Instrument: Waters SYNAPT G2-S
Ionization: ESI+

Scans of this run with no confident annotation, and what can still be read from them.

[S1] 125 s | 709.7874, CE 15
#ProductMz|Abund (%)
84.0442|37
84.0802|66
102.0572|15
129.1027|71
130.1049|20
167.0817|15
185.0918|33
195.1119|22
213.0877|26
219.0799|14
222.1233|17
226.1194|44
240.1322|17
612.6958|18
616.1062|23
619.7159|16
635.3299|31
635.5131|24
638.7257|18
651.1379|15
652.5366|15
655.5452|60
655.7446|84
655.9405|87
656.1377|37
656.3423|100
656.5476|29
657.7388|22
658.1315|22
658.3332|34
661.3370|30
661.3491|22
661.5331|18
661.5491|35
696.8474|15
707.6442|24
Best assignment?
Not annotated. The spectrum may be mixed.

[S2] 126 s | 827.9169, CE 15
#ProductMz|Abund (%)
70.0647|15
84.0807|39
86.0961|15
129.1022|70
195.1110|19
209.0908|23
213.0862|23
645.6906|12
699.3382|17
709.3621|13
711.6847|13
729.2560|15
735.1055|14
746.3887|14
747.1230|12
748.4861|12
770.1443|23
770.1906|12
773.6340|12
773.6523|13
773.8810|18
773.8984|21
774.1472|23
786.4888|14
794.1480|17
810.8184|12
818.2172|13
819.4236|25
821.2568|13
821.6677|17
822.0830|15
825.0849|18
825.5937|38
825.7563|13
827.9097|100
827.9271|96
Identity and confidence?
No confident match or formula. The spectrum may be mixed.

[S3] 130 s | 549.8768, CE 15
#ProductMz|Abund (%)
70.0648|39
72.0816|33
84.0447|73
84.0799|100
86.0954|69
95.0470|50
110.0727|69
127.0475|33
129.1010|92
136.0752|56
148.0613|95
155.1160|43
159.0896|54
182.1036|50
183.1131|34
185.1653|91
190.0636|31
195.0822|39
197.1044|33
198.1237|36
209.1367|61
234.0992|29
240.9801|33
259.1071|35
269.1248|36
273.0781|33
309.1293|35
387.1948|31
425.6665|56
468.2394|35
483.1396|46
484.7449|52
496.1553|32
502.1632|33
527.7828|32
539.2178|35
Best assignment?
No annotation. The spectrum may be mixed.

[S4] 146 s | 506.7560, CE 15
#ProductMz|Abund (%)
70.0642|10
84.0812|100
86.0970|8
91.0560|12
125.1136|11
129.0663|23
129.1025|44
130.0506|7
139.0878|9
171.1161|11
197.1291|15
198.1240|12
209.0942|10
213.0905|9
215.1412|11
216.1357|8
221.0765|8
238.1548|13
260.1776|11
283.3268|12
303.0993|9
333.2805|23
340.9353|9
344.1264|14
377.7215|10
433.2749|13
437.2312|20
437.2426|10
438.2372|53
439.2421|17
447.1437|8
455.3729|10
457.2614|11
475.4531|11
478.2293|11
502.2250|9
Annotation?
Not annotated. The spectrum may be mixed.

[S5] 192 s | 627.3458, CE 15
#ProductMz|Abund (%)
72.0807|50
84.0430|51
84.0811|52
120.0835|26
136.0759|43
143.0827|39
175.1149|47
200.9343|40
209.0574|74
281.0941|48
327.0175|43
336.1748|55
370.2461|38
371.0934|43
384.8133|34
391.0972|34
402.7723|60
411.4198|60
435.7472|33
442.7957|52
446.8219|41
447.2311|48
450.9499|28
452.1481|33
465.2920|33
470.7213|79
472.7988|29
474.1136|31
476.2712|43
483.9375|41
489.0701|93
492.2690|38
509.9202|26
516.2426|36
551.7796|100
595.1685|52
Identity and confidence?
Not annotated. The spectrum may be mixed.

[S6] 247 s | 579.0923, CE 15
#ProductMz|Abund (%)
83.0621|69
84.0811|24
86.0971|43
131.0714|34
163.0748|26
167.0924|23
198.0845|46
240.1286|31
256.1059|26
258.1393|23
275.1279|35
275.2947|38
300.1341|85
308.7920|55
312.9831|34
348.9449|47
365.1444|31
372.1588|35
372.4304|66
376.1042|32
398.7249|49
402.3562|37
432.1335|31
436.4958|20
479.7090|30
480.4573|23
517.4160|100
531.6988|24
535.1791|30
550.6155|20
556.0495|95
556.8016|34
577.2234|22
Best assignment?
No confident match or formula. The spectrum may be mixed.

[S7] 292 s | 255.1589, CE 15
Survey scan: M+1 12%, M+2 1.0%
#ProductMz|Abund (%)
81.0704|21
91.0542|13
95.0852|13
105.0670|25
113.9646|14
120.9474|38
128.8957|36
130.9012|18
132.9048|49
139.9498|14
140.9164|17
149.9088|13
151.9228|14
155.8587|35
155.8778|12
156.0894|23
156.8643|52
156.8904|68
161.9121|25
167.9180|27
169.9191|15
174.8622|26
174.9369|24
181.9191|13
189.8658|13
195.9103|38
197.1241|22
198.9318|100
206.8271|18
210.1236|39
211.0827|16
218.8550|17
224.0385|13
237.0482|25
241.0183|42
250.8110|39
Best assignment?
Unknown.

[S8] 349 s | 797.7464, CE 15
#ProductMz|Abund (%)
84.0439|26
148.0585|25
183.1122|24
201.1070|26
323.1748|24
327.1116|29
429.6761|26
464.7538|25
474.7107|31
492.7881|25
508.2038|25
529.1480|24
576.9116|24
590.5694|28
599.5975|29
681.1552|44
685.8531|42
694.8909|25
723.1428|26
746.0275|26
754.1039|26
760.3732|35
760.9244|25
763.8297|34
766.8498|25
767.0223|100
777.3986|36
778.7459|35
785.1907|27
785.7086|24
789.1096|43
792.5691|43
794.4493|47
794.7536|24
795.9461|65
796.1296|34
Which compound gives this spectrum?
Unassigned. The spectrum may be mixed.
